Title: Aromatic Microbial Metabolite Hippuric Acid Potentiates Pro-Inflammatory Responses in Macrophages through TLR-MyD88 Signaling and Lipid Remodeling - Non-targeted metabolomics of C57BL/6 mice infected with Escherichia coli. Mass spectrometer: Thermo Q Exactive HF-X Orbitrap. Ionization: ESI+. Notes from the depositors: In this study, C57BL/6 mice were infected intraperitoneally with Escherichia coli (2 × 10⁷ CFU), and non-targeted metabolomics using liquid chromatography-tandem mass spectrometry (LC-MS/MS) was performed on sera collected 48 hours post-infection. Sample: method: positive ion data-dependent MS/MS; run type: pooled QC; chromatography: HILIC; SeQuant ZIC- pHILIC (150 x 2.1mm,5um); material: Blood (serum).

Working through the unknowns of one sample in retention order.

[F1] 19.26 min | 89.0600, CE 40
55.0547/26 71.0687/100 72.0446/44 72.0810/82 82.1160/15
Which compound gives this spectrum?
Best ion formula, uncertain: C4H9O2+. The spectrum may be mixed.

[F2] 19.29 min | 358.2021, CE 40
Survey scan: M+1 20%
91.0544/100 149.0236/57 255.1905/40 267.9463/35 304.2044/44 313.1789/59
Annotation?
Best ion formula, uncertain: C21H28NO4+.
Fragment ions: 91.0544 C7H7+; 149.0236 C8H5O3+; 304.2044 C19H28O3+•

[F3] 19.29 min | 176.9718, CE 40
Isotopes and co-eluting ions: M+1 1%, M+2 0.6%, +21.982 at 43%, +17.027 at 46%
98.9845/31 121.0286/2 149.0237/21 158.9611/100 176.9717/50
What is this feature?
[M+H]+ of CH6O6P2; a weak lead is Medronic acid, O=P(O)(O)CP(=O)(O)O or something close to it.
Fragment ions: 158.9611 CH5O5P2+ (loss of H2O); 176.9717 CH7O6P2+ (precursor)
Chance of each structure for CH6O6P2 [M+H]+: 48% Medronic acid, O=P(O)(O)CP(=O)(O)O; 52% none of these
